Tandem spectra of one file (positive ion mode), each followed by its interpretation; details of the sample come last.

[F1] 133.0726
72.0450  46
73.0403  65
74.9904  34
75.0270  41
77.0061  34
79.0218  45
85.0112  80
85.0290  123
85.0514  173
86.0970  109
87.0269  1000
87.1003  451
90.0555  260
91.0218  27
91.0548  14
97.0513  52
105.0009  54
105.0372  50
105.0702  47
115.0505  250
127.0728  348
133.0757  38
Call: Fragments with one fitting formula: 90.0555 C3H8NO2+. Elutes at 103 s.

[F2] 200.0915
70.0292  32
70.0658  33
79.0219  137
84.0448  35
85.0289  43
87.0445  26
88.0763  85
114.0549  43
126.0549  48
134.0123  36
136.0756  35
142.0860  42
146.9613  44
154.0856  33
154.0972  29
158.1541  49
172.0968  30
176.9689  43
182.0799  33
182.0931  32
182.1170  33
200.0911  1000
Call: Ion formula C9H14NO4+; adduct and structure open. This scan alone may not settle the call. Elutes at 106 s.

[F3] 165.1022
77.0065  93
78.0141  516
79.0219  340
83.0610  606 (C4H7N2+ (C5H6O lost))
84.0451  231 (C4H6NO+ (C5H7N lost))
85.0290  248
88.9531  231
107.0608  187 (C6H7N2+ (C3H6O lost))
107.0861  143 (C8H11+ (CH2N2O lost))
110.0353  129
121.0766  178 (C7H9N2+ (C2H4O lost))
123.9921  88
124.0714  225
125.0711  1000 (C6H9N2O+ (C3H4 lost))
134.9560  102
143.9748  101
144.9878  136
149.0602  140
149.0705  539 (C8H9N2O+ (CH4 lost))
150.9512  328
152.9677  86
157.0106  297
Call: Ion formula probably C9H13N2O+. (p = 0.74). Elutes at 107 s.

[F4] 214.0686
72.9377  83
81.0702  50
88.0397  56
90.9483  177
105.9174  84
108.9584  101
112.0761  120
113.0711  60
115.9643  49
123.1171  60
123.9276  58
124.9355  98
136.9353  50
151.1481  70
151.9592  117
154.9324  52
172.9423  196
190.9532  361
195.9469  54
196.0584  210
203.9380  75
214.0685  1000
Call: Precursor loses H2O to 196.0584. Fragments with one fitting formula: 112.0761 C6H10NO+, 88.0397 C3H6NO2+. Elutes at 111 s.

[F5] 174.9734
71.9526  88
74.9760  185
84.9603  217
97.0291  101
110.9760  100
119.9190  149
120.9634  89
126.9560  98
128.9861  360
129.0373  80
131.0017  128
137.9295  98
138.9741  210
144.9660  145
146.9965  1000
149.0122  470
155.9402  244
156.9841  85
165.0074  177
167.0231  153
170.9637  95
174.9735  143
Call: Probably not a sample metabolite as such: calcium adduct ion, CaC4H7O3S+. (p = 0.79). Elutes at 115 s.

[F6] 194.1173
86.0969  11
89.0063  10
107.0495  113 (C7H7O+ (C4H9NO lost))
122.9402  11
134.0602  14
135.0442  855 (C8H7O2+ (C3H9N lost))
135.0913  13
148.0755  21
153.0405  9
166.1336  12
171.0138  54
171.0264  15
176.0700  15
176.0830  9
194.1176  1000 (precursor)
Call: [M]+ of C11H16NO2; a weak lead is (4-carboxyphenyl)methyl-trimethylazanium, C[N+](C)(C)Cc1ccc(C(=O)O)cc1 or something close to it. (p = 0.51). Elutes at 116 s.
Structure candidates for C11H16NO2 [M]+, most likely first: (4-carboxyphenyl)methyl-trimethylazanium, C[N+](C)(C)Cc1ccc(C(=O)O)cc1, p=0.33 | (3-carboxyphenyl)methyl-trimethylazanium, C[N+](C)(C)Cc1cccc(C(=O)O)c1, p=0.06 | none of these, p=0.61

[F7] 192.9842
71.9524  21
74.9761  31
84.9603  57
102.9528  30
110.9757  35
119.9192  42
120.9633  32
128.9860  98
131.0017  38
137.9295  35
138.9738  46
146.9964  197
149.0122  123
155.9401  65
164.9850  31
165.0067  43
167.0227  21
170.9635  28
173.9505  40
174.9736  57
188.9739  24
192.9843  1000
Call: Probably not a sample metabolite as such: calcium adduct ion, CaC4H9O4S+. (p = 0.78). Elutes at 116 s.

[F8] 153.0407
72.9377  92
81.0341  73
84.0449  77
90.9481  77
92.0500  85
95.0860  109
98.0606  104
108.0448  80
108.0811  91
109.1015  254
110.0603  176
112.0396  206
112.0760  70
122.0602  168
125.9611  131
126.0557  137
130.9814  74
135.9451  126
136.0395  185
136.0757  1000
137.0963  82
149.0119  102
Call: Fragments with one fitting formula: 112.0396 C5H6NO2+, 108.0448 C6H6NO+, 98.0606 C5H8NO+, 92.0500 C6H6N+, 84.0449 C4H6NO+, 81.0341 C5H5O+. Elutes at 117 s.

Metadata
Organism or sample type: Streptomyces scabiei
Instrument: Q Exactive
Strain: 87.22
Genotype: wild type
Medium: modified YMS agar
Extract: ethyl acetate
Project: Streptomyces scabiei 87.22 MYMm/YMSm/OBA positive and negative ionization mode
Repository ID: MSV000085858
